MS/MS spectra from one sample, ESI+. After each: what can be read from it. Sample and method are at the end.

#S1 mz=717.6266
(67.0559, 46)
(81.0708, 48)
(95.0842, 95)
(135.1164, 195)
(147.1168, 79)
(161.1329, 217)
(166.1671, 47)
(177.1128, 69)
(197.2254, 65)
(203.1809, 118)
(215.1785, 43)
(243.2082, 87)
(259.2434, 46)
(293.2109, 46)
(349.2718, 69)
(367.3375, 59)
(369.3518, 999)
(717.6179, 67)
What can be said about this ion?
Tentative composition C49H81O3+. This scan alone may not settle the call. Retention time: 7.7 min.
Fragment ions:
  717.6179 = C49H81O3+ precursor
  369.3518 = C27H45+
  367.3375 = C27H43+
  349.2718 = C22H37O3+
  293.2109 = C18H29O3+
  259.2434 = C19H31+
  215.1785 = C16H23+
  197.2254 = C14H29+
  161.1329 = C12H17+
  147.1168 = C11H15+
  135.1164 = C10H15+
  81.0708 = C6H9+

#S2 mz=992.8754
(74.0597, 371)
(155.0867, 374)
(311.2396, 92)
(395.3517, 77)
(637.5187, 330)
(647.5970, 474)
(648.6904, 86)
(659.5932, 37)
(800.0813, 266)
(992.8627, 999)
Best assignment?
Tentative composition C64H114NO6+. Class: Glycerolipids. Retention time: 8.1 min.
Fragment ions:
  992.8627 = C64H114NO6+ precursor
  659.5932 = C43H79O4+
  647.5970 = C42H79O4+
  637.5187 = C42H69O4+
  395.3517 = C25H47O3+

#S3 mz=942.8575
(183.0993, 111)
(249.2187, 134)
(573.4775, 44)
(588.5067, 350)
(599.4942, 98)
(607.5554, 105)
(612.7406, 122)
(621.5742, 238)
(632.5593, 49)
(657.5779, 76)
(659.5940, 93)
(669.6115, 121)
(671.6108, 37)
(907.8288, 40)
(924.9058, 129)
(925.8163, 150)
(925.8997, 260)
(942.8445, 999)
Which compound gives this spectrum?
Ion formula C60H112NO6+; adduct and structure open. Retention time: 8.1 min.

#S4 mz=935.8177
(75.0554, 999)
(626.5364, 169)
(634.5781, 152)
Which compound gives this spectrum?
Tentative composition C61H107O6+. This scan alone may not settle the call. Retention time: 8.1 min.

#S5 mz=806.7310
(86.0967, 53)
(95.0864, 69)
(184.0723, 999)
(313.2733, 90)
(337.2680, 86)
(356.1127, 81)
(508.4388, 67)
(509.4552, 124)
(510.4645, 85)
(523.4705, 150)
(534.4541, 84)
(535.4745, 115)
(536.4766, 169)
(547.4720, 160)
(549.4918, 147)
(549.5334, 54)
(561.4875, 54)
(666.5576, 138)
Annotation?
Fragments with one fitting formula: 95.0864 C7H11+, 86.0967 C5H12N+. Formula: undetermined. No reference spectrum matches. Retention time: 7.8 min.

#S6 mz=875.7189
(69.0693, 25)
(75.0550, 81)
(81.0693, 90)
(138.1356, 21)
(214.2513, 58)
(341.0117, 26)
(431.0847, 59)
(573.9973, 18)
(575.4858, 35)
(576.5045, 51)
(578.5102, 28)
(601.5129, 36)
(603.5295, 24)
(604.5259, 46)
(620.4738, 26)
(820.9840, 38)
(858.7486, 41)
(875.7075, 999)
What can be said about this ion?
Tentative composition C55H96NaO6+. Another ion of the same compound would help confirm this. Retention time: 7.8 min.

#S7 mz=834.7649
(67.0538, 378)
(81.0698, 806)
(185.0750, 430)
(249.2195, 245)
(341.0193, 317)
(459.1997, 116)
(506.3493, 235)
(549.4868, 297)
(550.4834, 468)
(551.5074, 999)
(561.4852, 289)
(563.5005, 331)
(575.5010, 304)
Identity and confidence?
Tentative composition C52H100NO6+. Class: Glycerolipids. Retention time: 7.9 min.
Fragment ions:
  575.5010 = C37H67O4+
  563.5005 = C36H67O4+
  561.4852 = C36H65O4+
  550.4834 = C34H64NO4+
  549.4868 = C35H65O4+
  249.2195 = C17H29O+
  81.0698 = C6H9+
  67.0538 = C5H7+

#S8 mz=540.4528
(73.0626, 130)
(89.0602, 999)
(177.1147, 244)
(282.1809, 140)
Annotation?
Tentative composition C28H62NO8+. Retention time: 7.9 min.
Fragment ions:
  282.1809 = C16H26O4+•

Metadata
Acquired on: 6560 Q-TOF LC/MS
Study design: Untargeted LC-HRMS lipidomics platform applied to zebrafish liver tissue.
Run type: pooled QC
Project: Lipidomics of zebrafish liver tissues
